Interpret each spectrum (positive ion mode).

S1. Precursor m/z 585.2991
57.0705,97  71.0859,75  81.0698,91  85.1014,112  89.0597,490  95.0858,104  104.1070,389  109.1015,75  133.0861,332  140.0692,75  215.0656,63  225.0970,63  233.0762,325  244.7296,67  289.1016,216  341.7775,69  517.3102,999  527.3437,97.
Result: Small ions: 133.0861 C6H13O3+, 109.1015 C8H13+, 104.1070 C5H14NO+, 95.0858 C7H11+, 89.0597 C4H9O2+, 85.1014 C6H13+, 81.0698 C6H9+, 71.0859 C5H11+, 57.0705 C4H9+. Commonly read as 133.0861 (polyethylene glycol unit), 104.1070 (choline), 89.0597 (polyethylene glycol unit), though other structures fit. No confident formula. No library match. Observed at 7.9 min.

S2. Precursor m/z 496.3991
67.0546,597 [C5H7+]  81.0701,924 [C6H9+]  83.0856,82 [C6H11+]  89.0600,148  95.0856,956 [C7H11+]  104.1073,173  107.0856,145 [C8H11+]  109.1016,369 [C8H13+]  123.1169,257 [C9H15+]  135.1173,71 [C10H15+]  137.1326,274 [C10H17+]  151.1486,189 [C11H19+]  173.1335,107 [C13H17+]  184.0735,257 [C9H12O4+•]  279.2319,999 [C18H31O2+]  280.2365,74  308.2942,289 [C20H38NO+]  447.3454,88 [C28H47O4+].
Result: Ion formula probably C29H54NO5+. Observed at 8.1 min.

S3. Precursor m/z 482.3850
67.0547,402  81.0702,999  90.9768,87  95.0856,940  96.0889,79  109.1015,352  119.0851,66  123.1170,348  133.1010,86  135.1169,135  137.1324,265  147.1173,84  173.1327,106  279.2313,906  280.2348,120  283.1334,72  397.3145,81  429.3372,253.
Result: Formula candidates: C28H52NO5+ (score 0.64, explains 84%). Under C28H52NO5+: fragments: 429.3372 C28H45O3+, 279.2313 C18H31O2+, 173.1327 C13H17+, 147.1173 C11H15+, 137.1324 C10H17+, 135.1169 C10H15+, 133.1010 C10H13+, 123.1170 C9H15+, 119.0851 C9H11+, 109.1015 C8H13+, 95.0856 C7H11+, 81.0702 C6H9+, 67.0547 C5H7+. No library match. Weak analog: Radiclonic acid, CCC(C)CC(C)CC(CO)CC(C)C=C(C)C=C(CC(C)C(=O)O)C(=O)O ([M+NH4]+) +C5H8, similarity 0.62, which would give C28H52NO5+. Observed at 8.1 min.

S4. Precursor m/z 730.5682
57.0704,183 [C4H9+]  67.0546,133 [C5H7+]  69.0702,107 [C5H9+]  71.0859,149 [C5H11+]  81.0700,114 [C6H9+]  83.0859,136 [C6H11+]  85.1013,131 [C6H13+]  89.0598,665 [C4H9O2+]  95.0856,121 [C7H11+]  97.1013,380 [C7H13+]  107.0854,116 [C8H11+]  125.0961,420 [C8H13O+]  133.0861,328 [C6H13O3+]  189.1123,375 [C9H17O4+]  227.1280,999 [C12H19O4+]  397.2234,173 [C21H33O7+]  415.2333,202  507.3674,121.
Result: Tentatively CCCCCCCCCCCCCCCOCCOCCOCCOCCOCCOCCOCCOCCOCCOCCOCCO or a related isomer (C37H76O12, [M+NH4]+). Observed at 8.1 min.
Ranked candidates for C37H76O12 [M+NH4]+: 0.37 CCCCCCCCCCCCCCCOCCOCCOCCOCCOCCOCCOCCOCCOCCOCCOCCO; 0.63 not listed

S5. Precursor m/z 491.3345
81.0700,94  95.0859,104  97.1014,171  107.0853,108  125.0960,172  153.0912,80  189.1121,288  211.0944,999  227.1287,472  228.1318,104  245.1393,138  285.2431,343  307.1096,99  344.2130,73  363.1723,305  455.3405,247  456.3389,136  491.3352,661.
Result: Small ions: 107.0853 C8H11+, 97.1014 C7H13+, 95.0859 C7H11+, 81.0700 C6H9+. No confident formula. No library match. Observed at 7.9 min.

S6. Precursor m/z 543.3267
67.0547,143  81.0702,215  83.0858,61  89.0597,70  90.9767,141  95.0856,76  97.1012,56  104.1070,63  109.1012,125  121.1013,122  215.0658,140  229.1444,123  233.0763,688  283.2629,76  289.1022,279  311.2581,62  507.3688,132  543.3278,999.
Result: Small ions: 121.1013 C9H13+, 109.1012 C8H13+, 104.1070 C5H14NO+, 97.1012 C7H13+, 95.0856 C7H11+, 89.0597 C4H9O2+, 83.0858 C6H11+, 81.0702 C6H9+, 67.0547 C5H7+. No confident formula. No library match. Observed at 7.9 min.

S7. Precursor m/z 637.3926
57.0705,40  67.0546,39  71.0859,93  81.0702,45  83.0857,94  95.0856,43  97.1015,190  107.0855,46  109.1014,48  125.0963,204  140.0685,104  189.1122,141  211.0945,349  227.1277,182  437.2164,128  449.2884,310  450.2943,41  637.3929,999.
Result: Small ions: 125.0963 C8H13O+, 109.1014 C8H13+, 107.0855 C8H11+, 97.1015 C7H13+, 95.0856 C7H11+, 83.0857 C6H11+, 81.0702 C6H9+, 71.0859 C5H11+, 67.0546 C5H7+, 57.0705 C4H9+. Formula candidates: C33H58NaO10+ (score 0.15, explains 95%). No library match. Observed at 7.9 min.

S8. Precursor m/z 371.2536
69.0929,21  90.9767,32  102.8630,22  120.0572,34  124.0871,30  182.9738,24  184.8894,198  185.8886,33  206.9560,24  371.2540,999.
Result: Ion formula probably C22H36NaO3+. This ion alone may not settle the call. Observed at 7.9 min.
